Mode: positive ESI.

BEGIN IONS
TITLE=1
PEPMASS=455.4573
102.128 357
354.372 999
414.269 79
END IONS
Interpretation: Small ions: 102.128 C6H16N+. Candidate ion formulas, none certain: C28H59N2O2+ (score 0.46, explains 65%). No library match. Retention 5.6 min.

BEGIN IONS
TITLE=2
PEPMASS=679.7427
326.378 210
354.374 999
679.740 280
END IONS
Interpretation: Candidate ion formulas, none certain: C45H95N2O+ (score 0.56, explains 94%). Top candidate: [M+H]+ of C45H94N2O. Assuming C45H95N2O+: fragments: 354.374 C23H48NO+, 326.378 C22H48N+. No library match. Retention 5.6 min.

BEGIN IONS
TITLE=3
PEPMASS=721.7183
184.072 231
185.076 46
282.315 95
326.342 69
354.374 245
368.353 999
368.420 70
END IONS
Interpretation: Candidate ion formulas, none certain: C46H93N2O3+ (score 0.25, explains 67%). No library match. Retention 5.6 min.

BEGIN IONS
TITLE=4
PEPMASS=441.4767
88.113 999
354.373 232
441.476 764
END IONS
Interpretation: Candidate ion formulas, none certain: C28H61N2O+ (score 0.58, explains 74%). Top candidate: [M+H]+ of C28H60N2O. Assuming C28H61N2O+: fragment formulas: 354.373 C23H48NO+, 88.113 C5H14N+. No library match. Retention 5.6 min.

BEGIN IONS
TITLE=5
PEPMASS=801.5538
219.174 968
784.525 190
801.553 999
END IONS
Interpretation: [M+NH4]+ of C48H69N3O6; best candidate, uncertain: Irganox 3114, CC(C)(C)c1cc(Cn2c(=O)n(Cc3cc(C(C)(C)C)c(O)c(C(C)(C)C)c3)c(=O)n(Cc3cc(C(C)(C)C)c(O)c(C(C)(C)C)c3)c2=O)cc(C(C)(C)C)c1O. Likely class: Benzene and substituted derivatives. Confidence 0.65. Retention 5.6 min.
Possible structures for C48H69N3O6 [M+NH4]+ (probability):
  Irganox 3114, CC(C)(C)c1cc(Cn2c(=O)n(Cc3cc(C(C)(C)C)c(O)c(C(C)(C)C)c3)c(=O)n(Cc3cc(C(C)(C)C)c(O)c(C(C)(C)C)c3)c2=O)cc(C(C)(C)C)c1O (65%)
  other (35%)
Peaks:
  801.553: precursor
  784.525: C48H70N3O6+ loss of NH3
  219.174: C15H23O+

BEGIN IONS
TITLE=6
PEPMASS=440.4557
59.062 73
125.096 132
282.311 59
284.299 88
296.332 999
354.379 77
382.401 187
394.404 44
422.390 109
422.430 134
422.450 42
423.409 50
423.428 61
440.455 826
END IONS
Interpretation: Candidate ion formulas, none certain: C27H58N3O+ (score 0.42, explains 34%). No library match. Retention 5.7 min.

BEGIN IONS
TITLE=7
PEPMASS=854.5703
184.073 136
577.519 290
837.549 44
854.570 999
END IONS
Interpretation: Ion formula probably C43H85NO13P+. Confidence 0.59. Retention 5.7 min.
Peaks:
  854.570: precursor
  837.549: C43H82O13P+ loss of NH3
  577.519: C37H69O4+
  184.073: C5H15NO4P+

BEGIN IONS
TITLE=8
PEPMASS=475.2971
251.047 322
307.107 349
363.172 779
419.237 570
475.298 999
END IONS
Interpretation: [M+H]+ of C28H43O4P; best candidate, uncertain: bis(2,4-ditert-butylphenyl) hydrogen phosphate, CC(C)(C)c1ccc(OP(=O)(O)Oc2ccc(C(C)(C)C)cc2C(C)(C)C)c(C(C)(C)C)c1. Likely class: Organic phosphoric acids and derivatives. Confidence 0.59. Retention 5.7 min.
Possible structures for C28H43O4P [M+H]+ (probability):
  bis(2,4-ditert-butylphenyl) hydrogen phosphate, CC(C)(C)c1ccc(OP(=O)(O)Oc2ccc(C(C)(C)C)cc2C(C)(C)C)c(C(C)(C)C)c1 (59%)
  other (41%)
Peaks:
  475.298: precursor
  419.237: C24H36O4P+ loss of C4H8
  363.172: C20H28O4P+ loss of C8H16
  307.107: C16H20O4P+ loss of C12H24
  251.047: C12H12O4P+

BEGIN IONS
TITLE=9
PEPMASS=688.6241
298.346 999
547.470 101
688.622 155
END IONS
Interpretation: Ion formula probably C44H82NO4+. Confidence 0.55. Retention 5.7 min.
Peaks:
  688.622: precursor
  547.470: C35H63O4+ loss of C9H19N
  298.346: C20H44N+

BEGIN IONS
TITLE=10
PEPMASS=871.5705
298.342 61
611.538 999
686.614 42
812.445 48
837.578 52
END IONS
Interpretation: Likely the lipid PI O-38:5 (C47H83O12P, [M+H]+). A better scan would help confirm this. Confidence 0.76. Retention 5.7 min.
Peaks:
  611.538: C41H71O3+

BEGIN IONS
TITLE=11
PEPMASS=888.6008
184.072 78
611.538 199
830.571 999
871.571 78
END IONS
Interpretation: Likely formula C47H83O12P ([M+NH4]+, ion C47H87NO12P+). A better scan would help confirm this. Confidence 0.73. Retention 5.7 min.
Peaks:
  871.571: C47H84O12P+ loss of NH3
  830.571: C45H83O11P+•
  611.538: C41H71O3+
  184.072: C5H15NO4P+

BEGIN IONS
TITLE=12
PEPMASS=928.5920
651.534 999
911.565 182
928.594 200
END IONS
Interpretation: Tentatively the lipid PI 40:6 (C49H83O13P, [M+NH4]+). Confidence 0.58. Retention 5.8 min.
Peaks:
  928.594: precursor
  911.565: C49H84O13P+ loss of NH3

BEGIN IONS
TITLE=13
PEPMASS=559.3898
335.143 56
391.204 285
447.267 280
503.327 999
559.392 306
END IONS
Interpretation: Likely formula C34H55O4P ([M+H]+, ion C34H56O4P+). Confidence 0.78. Retention 5.8 min.
Peaks:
  559.392: precursor
  503.327: C30H48O4P+ loss of C4H8
  447.267: C26H40O4P+ loss of C8H16
  391.204: C22H32O4P+ loss of C12H24
  335.143: C18H24O4P+

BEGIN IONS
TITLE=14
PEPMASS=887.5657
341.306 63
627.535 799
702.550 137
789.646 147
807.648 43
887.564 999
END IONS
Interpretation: Tentatively the lipid PI 38:4 (C47H83O13P, [M+H]+). Confidence 0.62. Retention 6.0 min.
Peaks:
  887.564: precursor
  627.535: C41H71O4+
  341.306: C21H41O3+

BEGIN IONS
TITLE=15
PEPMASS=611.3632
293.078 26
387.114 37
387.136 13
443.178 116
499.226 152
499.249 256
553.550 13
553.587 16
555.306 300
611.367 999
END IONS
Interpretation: Ion formula probably C28H52N4NaO9+. A better scan would help confirm this. Retention 6.0 min.

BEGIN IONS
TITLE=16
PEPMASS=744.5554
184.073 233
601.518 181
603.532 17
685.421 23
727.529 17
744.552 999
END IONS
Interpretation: Ion formula probably C41H79NO8P+. Likely class: Glycerophospholipids. Confidence 0.77. Retention 6.0 min.
Peaks:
  744.552: precursor
  727.529: C41H76O8P+ loss of NH3
  603.532: C39H71O4+ loss of C2H8NO4P
  601.518: C39H69O4+ loss of C2H10NO4P
  184.073: C5H15NO4P+

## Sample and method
Organism: Mus musculus
Study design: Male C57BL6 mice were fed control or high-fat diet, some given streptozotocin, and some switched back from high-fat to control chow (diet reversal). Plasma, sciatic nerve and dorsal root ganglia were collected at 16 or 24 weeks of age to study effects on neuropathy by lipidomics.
Time: 24 weeks of age
Material: dorsal root ganglia
Treatment: high-fat diet
Strain: C57BL/6
Data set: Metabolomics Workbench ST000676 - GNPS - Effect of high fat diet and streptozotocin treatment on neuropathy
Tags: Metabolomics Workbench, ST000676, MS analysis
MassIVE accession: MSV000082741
